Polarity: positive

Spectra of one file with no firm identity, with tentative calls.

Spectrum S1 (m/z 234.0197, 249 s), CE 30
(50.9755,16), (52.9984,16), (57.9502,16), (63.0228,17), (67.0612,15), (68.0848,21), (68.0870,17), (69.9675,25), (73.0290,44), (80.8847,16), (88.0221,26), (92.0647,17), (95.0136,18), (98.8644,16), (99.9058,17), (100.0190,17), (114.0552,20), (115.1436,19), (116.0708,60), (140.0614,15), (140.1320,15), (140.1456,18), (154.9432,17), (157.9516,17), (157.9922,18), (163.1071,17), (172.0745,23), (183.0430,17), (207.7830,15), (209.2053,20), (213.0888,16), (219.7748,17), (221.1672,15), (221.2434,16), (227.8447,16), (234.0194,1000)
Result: Ion formula C6H13KNO4S+; adduct and structure open. Another ion of the same compound would help confirm this.

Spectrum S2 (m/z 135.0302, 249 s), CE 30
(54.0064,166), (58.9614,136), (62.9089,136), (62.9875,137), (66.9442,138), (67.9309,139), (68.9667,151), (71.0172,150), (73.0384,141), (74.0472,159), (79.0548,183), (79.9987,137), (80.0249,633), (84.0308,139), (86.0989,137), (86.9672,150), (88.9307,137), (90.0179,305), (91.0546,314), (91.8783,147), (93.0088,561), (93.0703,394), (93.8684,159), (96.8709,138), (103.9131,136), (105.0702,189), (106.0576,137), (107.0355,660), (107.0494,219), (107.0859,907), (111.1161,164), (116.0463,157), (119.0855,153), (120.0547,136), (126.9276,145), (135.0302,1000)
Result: Ion formula C5H3N4O+; adduct and structure open. Another ion of the same compound would help confirm this. Much of the strong signal is not assigned to this ion.

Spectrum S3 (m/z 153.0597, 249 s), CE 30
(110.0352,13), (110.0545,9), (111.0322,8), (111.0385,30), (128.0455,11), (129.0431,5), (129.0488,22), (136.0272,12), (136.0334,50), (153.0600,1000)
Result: Ion formula C5H6N5O+; adduct and structure open. What was isolated is the M+1 isotope of that ion.

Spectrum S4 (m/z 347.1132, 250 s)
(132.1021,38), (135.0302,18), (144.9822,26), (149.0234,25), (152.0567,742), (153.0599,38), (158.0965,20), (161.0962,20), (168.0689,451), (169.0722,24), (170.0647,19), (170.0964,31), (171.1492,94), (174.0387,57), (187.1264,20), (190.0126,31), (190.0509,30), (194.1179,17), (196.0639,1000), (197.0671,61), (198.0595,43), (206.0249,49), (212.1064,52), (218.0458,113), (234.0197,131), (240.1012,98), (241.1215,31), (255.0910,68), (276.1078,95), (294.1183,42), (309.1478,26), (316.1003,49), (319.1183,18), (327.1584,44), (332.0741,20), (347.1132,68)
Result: Candidate ion formulas, none certain: C14H16ClN8O+ (score 0.38, explains 55%). Low-mass fragments fit 171.1492 C9H19N2O+.

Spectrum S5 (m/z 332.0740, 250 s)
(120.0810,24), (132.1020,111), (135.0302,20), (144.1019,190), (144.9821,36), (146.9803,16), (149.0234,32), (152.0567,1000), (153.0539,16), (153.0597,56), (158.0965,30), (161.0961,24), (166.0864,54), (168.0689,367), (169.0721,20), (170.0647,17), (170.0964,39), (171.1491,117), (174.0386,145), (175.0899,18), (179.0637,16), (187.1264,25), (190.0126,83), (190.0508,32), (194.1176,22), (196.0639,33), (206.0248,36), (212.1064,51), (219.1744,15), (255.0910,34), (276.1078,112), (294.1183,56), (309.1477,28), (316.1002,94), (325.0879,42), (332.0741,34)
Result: Likely N-Acetylmuramic Acid, CC(=O)NC1C(O)OC(CO)C(O)C1OC(C)C(=O)O or a close isomer (C11H19NO8, [M+K]+). Another ion of the same compound would help confirm this.
Assigned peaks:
332.0741 precursor
276.1078 C11H18NO7+ loss of HKO
190.0126 C4H9KNO5+ loss of C7H10O3
166.0864 C9H12NO2+ loss of C2H7KO6
152.0567 C4H10NO5+ loss of C7H9KO3
144.1019 C7H14NO2+ loss of C4H5KO6
132.1020 C6H14NO2+ loss of C5H5KO6

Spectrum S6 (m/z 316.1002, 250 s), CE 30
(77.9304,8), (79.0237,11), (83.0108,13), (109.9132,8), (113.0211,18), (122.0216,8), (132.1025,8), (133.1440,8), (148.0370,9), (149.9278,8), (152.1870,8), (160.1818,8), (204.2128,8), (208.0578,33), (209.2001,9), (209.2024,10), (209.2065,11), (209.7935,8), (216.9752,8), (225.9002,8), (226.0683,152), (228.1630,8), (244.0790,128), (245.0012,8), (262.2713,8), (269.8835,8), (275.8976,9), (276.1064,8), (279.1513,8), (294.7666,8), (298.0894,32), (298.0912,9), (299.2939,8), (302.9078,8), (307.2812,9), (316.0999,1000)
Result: [M+Na]+ of C11H19NO8; best candidate, uncertain: N-Acetylmuramic Acid, CC(=O)NC1C(O)OC(CO)C(O)C1OC(C)C(=O)O.
Assigned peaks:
316.0999 precursor
298.0912 C11H17NNaO7+ loss of H2O
244.0790 C8H15NNaO6+ loss of C3H4O2
226.0683 C8H13NNaO5+ loss of C3H6O3
208.0578 C8H11NNaO4+ loss of C3H8O4
148.0370 C6H7NNaO2+ loss of C5H12O6
132.1025 C6H14NO2+ loss of C5H5NaO6
122.0216 C4H5NNaO2+ loss of C7H14O6
113.0211 C3H6NaO3+
83.0108 C2H4NaO2+
Chance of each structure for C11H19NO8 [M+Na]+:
56% N-Acetylmuramic Acid, CC(=O)NC1C(O)OC(CO)C(O)C1OC(C)C(=O)O
8% CC(=O)NC1C(O)OC(CO)C(O)C1OCCC(=O)O
6% 2-Acetamido-4-O-(1-carboxyethyl)-2-deoxyglucose, CC(=O)NC1C(O)OC(CO)C(OC(C)C(=O)O)C1O
30% other

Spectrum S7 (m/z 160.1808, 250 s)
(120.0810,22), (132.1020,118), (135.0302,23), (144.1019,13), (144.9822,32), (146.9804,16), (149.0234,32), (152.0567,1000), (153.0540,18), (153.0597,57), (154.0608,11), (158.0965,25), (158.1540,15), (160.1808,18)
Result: Ion formula C8H22N3+; adduct and structure open. This scan alone may not settle the call. Much of the strong signal is not assigned to this ion.

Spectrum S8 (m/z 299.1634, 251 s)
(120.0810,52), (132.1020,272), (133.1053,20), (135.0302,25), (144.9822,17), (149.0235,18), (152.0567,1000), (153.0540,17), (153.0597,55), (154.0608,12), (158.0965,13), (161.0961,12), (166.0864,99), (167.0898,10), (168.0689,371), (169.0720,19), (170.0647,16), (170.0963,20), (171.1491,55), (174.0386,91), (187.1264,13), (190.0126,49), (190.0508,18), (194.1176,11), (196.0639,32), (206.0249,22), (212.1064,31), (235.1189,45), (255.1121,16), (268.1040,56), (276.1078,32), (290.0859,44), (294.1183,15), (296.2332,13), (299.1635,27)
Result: Low-mass fragments fit 171.1491 C9H19N2O+, 132.1020 C6H14NO2+, 120.0810 C8H10N+.

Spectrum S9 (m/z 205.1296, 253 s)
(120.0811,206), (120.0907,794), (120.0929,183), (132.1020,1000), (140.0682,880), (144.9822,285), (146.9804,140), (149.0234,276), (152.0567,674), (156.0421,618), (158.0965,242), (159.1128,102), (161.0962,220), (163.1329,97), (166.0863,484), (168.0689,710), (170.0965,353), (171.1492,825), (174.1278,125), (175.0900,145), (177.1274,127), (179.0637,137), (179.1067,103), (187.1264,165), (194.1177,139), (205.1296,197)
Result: Low-mass fragments fit 163.1329 C8H19O3+, 159.1128 C7H15N2O2+, 132.1020 C6H14NO2+.

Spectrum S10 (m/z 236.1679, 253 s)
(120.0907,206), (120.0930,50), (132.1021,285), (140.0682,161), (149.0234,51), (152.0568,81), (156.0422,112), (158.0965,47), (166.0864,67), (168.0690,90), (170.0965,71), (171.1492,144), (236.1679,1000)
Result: Low-mass fragments fit 132.1021 C6H14NO2+.

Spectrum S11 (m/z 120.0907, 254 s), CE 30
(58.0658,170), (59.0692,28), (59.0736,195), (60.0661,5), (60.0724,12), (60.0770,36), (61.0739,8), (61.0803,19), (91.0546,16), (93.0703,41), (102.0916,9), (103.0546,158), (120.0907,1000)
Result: No annotation.

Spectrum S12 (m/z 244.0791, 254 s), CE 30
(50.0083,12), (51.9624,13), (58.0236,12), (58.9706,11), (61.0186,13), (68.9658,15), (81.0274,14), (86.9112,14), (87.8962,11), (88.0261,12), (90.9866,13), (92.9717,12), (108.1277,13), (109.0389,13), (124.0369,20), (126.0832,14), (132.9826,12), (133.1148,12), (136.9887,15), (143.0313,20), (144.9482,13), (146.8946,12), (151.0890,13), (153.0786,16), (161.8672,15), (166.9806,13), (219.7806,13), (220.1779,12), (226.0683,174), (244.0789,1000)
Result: Ion C8H15NNaO6+, likely [M+Na]+ of C8H15NO6; structure open.
Assigned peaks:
244.0789 precursor
226.0683 C8H13NNaO5+ loss of H2O
143.0313 C4H8NaO4+ loss of C4H7NO2
124.0369 C4H7NNaO2+ loss of C4H8O4

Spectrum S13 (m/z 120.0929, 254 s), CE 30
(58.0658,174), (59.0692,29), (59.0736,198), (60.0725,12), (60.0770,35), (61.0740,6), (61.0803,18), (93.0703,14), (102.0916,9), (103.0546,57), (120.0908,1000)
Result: Low-mass fragments fit 93.0703 C7H9+.

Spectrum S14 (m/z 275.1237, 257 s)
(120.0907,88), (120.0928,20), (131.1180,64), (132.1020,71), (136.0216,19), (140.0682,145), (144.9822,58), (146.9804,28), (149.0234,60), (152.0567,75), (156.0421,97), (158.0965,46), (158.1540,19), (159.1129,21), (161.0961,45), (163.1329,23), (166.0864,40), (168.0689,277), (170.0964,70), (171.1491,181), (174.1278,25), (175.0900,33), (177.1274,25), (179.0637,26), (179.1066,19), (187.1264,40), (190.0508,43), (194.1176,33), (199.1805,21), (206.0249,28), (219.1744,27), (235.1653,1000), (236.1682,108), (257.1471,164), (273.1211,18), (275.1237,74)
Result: Ion formula C11H19N2O6+; adduct and structure open. This scan alone may not settle the call. Much of the strong signal is not assigned to this ion.

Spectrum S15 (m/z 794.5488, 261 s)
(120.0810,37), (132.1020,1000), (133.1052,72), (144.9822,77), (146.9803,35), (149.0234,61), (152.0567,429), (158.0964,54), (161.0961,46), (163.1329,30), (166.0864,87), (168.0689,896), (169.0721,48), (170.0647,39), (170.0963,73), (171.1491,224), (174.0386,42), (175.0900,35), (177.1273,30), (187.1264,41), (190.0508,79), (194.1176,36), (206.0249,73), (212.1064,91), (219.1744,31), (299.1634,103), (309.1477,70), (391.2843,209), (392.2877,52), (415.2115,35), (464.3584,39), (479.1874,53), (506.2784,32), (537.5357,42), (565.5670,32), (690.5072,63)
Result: Low-mass fragments fit 171.1491 C9H19N2O+, 170.0963 C12H12N+, 158.0964 C11H12N+, 149.0234 C8H5O3+, 132.1020 C6H14NO2+.

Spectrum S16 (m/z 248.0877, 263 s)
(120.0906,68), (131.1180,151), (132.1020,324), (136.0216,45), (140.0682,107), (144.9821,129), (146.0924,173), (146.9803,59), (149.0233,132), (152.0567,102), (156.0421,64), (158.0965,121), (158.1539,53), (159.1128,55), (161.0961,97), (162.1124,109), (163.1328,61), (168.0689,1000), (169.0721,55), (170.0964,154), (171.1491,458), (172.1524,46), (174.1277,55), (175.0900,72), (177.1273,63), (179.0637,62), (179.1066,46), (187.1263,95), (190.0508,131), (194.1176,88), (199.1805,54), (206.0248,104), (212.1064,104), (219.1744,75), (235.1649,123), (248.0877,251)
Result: Ion formula C8H14N3O6+; adduct and structure open. This scan alone may not settle the call. Much of the strong signal is not assigned to this ion.
